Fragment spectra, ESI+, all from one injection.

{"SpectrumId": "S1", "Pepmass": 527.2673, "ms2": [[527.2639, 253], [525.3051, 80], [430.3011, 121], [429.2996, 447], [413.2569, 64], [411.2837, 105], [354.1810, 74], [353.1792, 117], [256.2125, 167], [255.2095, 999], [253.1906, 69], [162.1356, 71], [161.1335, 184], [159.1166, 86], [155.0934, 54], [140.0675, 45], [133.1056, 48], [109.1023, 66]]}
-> Tentative composition C27H43O8S+. Retention time: 336 s.
Peaks: 527.2639: precursor; 429.2996: C27H41O4+ (loss of H2O4S); 353.1792: C19H29O4S+; 255.2095: C19H27+; 159.1166: C12H15+

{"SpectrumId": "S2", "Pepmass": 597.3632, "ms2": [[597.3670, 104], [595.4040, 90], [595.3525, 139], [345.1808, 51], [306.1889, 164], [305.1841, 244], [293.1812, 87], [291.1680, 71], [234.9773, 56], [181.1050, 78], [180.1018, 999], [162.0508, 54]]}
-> Likely Stercobilinogen, CCC1C(=O)NC(Cc2[nH]c(Cc3[nH]c(CC4NC(=O)C(C)C4CC)c(C)c3CCC(=O)O)c(CCC(=O)O)c2C)C1C (C33H48N4O6, [M+H]+). Retention time: 324 s.
Candidates for C33H48N4O6 [M+H]+, with the chance of each: Stercobilinogen, CCC1C(=O)NC(Cc2[nH]c(Cc3[nH]c(CC4NC(=O)C(C)C4CC)c(C)c3CCC(=O)O)c(CCC(=O)O)c2C)C1C (70%); none of these (30%)
Peaks: 597.3670: precursor; 345.1808: C19H25N2O4+; 293.1812: C11H25N4O5+; 180.1018: C10H14NO2+; 162.0508: C4H8N3O4+

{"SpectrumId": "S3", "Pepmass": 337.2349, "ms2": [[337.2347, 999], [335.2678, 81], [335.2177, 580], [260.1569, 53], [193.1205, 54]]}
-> Tentative composition C18H34NaO4+. Retention time: 351 s.

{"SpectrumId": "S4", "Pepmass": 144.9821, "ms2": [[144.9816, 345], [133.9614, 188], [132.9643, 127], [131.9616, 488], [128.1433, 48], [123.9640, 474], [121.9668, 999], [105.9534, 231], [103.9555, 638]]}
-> Reads as inorganic or metal-containing ion. Retention time: 343 s.

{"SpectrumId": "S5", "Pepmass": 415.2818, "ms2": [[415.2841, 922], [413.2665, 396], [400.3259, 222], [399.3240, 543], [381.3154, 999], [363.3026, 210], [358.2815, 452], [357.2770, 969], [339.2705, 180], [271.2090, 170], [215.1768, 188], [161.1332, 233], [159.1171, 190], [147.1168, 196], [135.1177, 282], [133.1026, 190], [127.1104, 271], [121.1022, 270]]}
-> Tentative composition C24H40NaO4+. A better scan would help confirm this. Retention time: 335 s.

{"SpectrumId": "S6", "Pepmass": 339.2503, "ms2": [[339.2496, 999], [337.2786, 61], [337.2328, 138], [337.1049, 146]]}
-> Composition C18H36NaO4+; not identified further. Another ion of the same compound would help confirm this. Retention time: 371 s.

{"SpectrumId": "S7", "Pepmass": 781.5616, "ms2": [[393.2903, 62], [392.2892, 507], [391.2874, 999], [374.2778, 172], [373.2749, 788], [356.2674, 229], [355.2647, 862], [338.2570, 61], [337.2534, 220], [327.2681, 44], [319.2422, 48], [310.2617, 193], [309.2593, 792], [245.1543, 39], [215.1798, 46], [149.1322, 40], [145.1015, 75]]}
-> Composition C48H77O8+; not identified further. Class: Steroids and steroid derivatives. Retention time: 337 s.
Peaks: 373.2749: C24H37O3+; 355.2647: C24H35O2+; 337.2534: C24H33O+; 327.2681: C23H35O+; 319.2422: C24H31+; 309.2593: C23H33+; 215.1798: C16H23+; 145.1015: C11H13+

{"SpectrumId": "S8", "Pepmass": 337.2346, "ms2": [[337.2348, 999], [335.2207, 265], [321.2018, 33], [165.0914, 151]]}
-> Ion C18H34NaO4+, likely [M+Na]+ of C18H34O4; structure open. Retention time: 346 s.

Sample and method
Source: Homo sapiens
Instrument: maXis
Study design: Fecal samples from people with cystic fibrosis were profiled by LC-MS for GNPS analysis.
Run details: clinical group: cystic fibrosis; material: feces
Project: CF Fecal study
